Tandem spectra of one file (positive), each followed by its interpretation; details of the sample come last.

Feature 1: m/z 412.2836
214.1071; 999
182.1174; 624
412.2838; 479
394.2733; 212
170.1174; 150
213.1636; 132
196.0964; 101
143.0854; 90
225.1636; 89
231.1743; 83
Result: Mass differences fit H2O to 394.2733. The ion is C26H38NO3+. Class: Prenol lipids. Estimated probability 0.99. It comes off at 8.1 min.

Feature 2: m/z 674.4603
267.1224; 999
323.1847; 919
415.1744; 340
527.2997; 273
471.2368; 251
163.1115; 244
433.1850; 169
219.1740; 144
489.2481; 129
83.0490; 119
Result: Likely CC(C)(C)c1cc(CCC(=O)OCC(CO)(CO)COC(=O)CCc2cc(C(C)(C)C)c(O)c(C(C)(C)C)c2)cc(C(C)(C)C)c1O (C39H60O8, [M+NH4]+). Class: Benzene and substituted derivatives. Estimated probability 0.77. It comes off at 8.1 min.
Possible structures for C39H60O8 [M+NH4]+ (probability): CC(C)(C)c1cc(CCC(=O)OCC(CO)(CO)COC(=O)CCc2cc(C(C)(C)C)c(O)c(C(C)(C)C)c2)cc(C(C)(C)C)c1O: 0.77 | something else: 0.23

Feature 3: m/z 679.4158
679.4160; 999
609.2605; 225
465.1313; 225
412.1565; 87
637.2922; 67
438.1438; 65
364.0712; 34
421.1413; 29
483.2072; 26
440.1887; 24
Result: The ion is C39H60NaO8+. Another ion of the same compound would help confirm this. It comes off at 8.1 min.

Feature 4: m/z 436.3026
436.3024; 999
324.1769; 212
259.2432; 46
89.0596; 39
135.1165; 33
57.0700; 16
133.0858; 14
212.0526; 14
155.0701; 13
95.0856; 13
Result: Low-mass fragments fit 155.0701 C8H11O3+, 135.1165 C10H15+, 133.0858 C6H13O3+, 95.0856 C7H11+, 89.0596 C4H9O2+, 57.0700 C4H9+. Possible markers: 89.0596 (polyethylene glycol unit). Formula: undetermined. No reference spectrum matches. It comes off at 8.2 min.

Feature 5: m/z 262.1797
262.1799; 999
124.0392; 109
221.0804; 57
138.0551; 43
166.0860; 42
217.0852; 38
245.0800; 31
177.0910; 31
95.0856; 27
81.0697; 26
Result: Likely formula C16H23NO2 ([M+H]+, ion C16H24NO2+). Estimated probability 0.72. It comes off at 8.2 min.
Possible structures for C16H23NO2 [M+H]+ (probability): deoxy-PF1140, CC1CC(C)C2c3c(ccnc3O)OC(C)C2(C)C1: 0.11 | C=CC1(C)CC(C)CC(C)C1c1c(O)cc[nH]c1=O: 0.06 | something else: 0.83

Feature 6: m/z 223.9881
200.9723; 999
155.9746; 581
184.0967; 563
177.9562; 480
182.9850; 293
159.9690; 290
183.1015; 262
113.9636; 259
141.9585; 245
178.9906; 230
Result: Likely inorganic or metal-containing ion. This scan alone may not settle the call. Estimated probability 0.78. It comes off at 8.2 min.

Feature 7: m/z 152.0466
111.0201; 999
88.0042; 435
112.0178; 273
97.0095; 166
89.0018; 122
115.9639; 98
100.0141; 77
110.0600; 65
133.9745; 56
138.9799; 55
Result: Ion formula probably C6H11KNO+. Another ion of the same compound would help confirm this. Estimated probability 0.65. It comes off at 8.2 min.

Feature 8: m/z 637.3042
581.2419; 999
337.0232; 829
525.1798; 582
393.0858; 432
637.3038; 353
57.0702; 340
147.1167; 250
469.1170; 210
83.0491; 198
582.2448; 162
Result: Mass differences fit C4H8 to 581.2419. Tentatively CC(C)(C)c1ccc(OP2(=O)OCC3(CO2)COP(=O)(Oc2ccc(C(C)(C)C)cc2C(C)(C)C)OC3)c(C(C)(C)C)c1 (C33H50O8P2, [M+H]+). Class: Organic phosphoric acids and derivatives. Estimated probability 0.64. It comes off at 8.3 min.
Possible structures for C33H50O8P2 [M+H]+ (probability): CC(C)(C)c1ccc(OP2(=O)OCC3(CO2)COP(=O)(Oc2ccc(C(C)(C)C)cc2C(C)(C)C)OC3)c(C(C)(C)C)c1: 0.64 | something else: 0.36

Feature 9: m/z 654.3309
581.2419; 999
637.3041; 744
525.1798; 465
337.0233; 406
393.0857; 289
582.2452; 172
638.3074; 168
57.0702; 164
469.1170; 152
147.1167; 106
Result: Mass differences fit NH3 to 637.3041. Tentatively CC(C)(C)c1ccc(OP2(=O)OCC3(CO2)COP(=O)(Oc2ccc(C(C)(C)C)cc2C(C)(C)C)OC3)c(C(C)(C)C)c1 (C33H50O8P2, [M+NH4]+). Class: Organic phosphoric acids and derivatives. Estimated probability 0.65. It comes off at 8.3 min.
Possible structures for C33H50O8P2 [M+NH4]+ (probability): CC(C)(C)c1ccc(OP2(=O)OCC3(CO2)COP(=O)(Oc2ccc(C(C)(C)C)cc2C(C)(C)C)OC3)c(C(C)(C)C)c1: 0.65 | something else: 0.35

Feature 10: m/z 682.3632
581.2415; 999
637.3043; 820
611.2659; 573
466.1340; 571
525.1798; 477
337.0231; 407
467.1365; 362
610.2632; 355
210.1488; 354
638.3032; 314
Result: Mass differences fit C2H7N to 637.3043. Formula: undetermined. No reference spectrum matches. It comes off at 8.3 min.

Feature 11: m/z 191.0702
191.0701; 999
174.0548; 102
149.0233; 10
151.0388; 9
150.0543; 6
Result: Likely calcium adduct ion: CaC5H15N2O3+. This scan alone may not settle the call. Estimated probability 0.73. It comes off at 8.3 min.

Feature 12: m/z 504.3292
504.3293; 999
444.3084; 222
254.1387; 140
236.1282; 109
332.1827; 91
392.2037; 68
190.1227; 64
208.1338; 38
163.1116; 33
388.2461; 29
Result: Mass differences fit C2H4O2 to 444.3084. Ion formula probably C27H47NNaO6+. Estimated probability 0.61. It comes off at 8.3 min.

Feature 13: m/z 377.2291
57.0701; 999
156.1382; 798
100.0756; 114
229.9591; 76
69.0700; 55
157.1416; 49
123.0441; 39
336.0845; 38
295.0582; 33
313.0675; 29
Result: Ion formula probably C20H34NaO5+. Another ion of the same compound would help confirm this. Estimated probability 0.66. It comes off at 8.3 min.

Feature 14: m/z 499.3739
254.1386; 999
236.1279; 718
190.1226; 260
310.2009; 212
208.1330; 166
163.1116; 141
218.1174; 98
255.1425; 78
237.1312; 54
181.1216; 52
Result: Ion formula probably C27H51N2O6+. Estimated probability 0.61. It comes off at 8.3 min.

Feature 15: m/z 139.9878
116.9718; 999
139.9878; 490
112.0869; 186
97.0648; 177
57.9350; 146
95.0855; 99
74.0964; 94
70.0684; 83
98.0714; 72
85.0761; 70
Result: Formula: undetermined. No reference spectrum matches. It comes off at 8.3 min.

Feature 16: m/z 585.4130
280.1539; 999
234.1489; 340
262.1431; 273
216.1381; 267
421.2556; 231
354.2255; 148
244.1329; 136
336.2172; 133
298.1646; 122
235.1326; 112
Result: The ion is C36H57O6+. This scan alone may not settle the call. Some main peaks are unassigned, so the spectrum may be mixed. It comes off at 8.4 min.

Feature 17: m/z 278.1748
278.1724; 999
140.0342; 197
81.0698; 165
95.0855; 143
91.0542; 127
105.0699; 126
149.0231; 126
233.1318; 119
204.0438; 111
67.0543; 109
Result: Low-mass fragments fit 140.0342 C6H6NO3+, 105.0699 C8H9+, 95.0855 C7H11+, 91.0542 C7H7+, 81.0698 C6H9+, 67.0543 C5H7+. Possible markers: 91.0542 (benzyl or tropylium). Formula candidates: C16H24NO3+ 0.39. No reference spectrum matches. It comes off at 8.4 min.

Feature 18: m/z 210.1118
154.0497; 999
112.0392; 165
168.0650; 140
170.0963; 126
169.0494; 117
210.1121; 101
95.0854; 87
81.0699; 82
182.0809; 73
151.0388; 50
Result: Mass differences fit C3H6 to 168.0650, C4H8 to 154.0497. Likely formula C11H15NO3 ([M+H]+, ion C11H16NO3+). Estimated probability 0.83. It comes off at 8.4 min.

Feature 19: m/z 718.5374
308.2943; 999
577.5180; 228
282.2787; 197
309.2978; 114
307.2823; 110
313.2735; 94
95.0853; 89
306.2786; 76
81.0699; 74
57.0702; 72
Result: Mass differences fit C2H8NO4P to 577.5180. Likely formula C39H76NO8P ([M+H]+, ion C39H77NO8P+). Class: Glycerophospholipids. Estimated probability 0.85. It comes off at 8.5 min.

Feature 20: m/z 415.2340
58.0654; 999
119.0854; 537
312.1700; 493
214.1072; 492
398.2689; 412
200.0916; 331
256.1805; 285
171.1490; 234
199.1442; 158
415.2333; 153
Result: Likely Tentoxin, CC(C)CC1NC(=O)C(C)N(C)C(=O)CNC(=O)C(=Cc2ccccc2)N(C)C1=O or a close isomer (C22H30N4O4, [M+H]+). Class: Carboxylic acids and derivatives. Estimated probability 0.90. It comes off at 8.5 min.
Possible structures for C22H30N4O4 [M+H]+ (probability): Tentoxin, CC(C)CC1NC(=O)C(C)N(C)C(=O)CNC(=O)C(=Cc2ccccc2)N(C)C1=O: 0.50 | CC(C)CC1NC(=O)C(=Cc2ccccc2)N(C)C(=O)CNC(=O)C(C)N(C)C1=O: 0.04 | CC(C)CC1NC(=O)CNC(=O)C(=Cc2ccccc2)N(C)C(=O)C(C)N(C)C1=O: 0.03 | something else: 0.43

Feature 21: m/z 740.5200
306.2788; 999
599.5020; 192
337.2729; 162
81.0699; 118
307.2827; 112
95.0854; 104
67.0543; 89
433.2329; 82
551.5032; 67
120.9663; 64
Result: Mass differences fit C2H8NO4P to 599.5020. Likely the lipid PE 34:1 (C39H76NO8P, [M+Na]+). Another ion of the same compound would help confirm this. Estimated probability 0.72. It comes off at 8.5 min.

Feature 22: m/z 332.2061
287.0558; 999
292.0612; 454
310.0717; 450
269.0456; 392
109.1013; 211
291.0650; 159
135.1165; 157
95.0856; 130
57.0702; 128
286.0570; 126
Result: Ion formula probably C16H30NO6+. The call may need more than this one scan. Some main peaks are unassigned, so the spectrum may be mixed. It comes off at 8.5 min.

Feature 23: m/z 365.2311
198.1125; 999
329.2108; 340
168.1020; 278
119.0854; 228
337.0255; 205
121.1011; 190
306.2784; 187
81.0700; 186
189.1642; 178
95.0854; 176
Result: Mass differences fit 2 H2O to 329.2108. Likely formula C21H32O5 ([M+H]+, ion C21H33O5+). It comes off at 8.5 min.

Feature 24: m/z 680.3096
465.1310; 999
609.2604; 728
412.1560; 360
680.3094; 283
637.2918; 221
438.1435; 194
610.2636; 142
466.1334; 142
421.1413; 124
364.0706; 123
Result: Formula candidates: C34H50NO11S+ 0.27. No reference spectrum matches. It comes off at 8.6 min.

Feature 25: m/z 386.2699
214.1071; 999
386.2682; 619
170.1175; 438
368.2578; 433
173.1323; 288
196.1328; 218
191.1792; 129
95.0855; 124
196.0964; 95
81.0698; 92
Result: Likely formula C24H35NO3 ([M+H]+, ion C24H36NO3+). Estimated probability 0.91. It comes off at 8.6 min.

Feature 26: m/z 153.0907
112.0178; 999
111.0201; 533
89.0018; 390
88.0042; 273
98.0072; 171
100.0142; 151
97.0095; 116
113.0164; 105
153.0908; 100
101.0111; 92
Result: The ion is C9H13O2+. This scan alone may not settle the call. Some main peaks are unassigned, so the spectrum may be mixed. It comes off at 8.6 min.

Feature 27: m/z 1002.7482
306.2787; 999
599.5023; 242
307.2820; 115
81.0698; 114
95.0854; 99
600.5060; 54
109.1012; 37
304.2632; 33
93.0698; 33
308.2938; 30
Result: Low-mass fragments fit 95.0854 C7H11+, 81.0698 C6H9+. Formula: undetermined. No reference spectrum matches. It comes off at 8.6 min.

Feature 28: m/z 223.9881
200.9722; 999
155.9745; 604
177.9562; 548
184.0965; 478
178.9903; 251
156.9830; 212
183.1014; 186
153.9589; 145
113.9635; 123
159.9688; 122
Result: Likely inorganic or metal-containing ion. This scan alone may not settle the call. Estimated probability 0.78. It comes off at 8.6 min.

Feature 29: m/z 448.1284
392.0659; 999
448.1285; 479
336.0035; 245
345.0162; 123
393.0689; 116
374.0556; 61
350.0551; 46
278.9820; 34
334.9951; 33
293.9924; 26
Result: Likely metal adduct ion. Estimated probability 0.50. It comes off at 8.6 min.

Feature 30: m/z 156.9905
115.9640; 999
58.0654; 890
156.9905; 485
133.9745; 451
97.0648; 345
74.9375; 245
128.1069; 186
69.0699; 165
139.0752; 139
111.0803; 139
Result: Formula: undetermined. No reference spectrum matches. It comes off at 8.6 min.

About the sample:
Acquired on: Q Exactive
Method: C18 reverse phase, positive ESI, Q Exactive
Run type: standard
Extract: ethyl acetate
Study: Chemical and Genetic Fungal Diversity
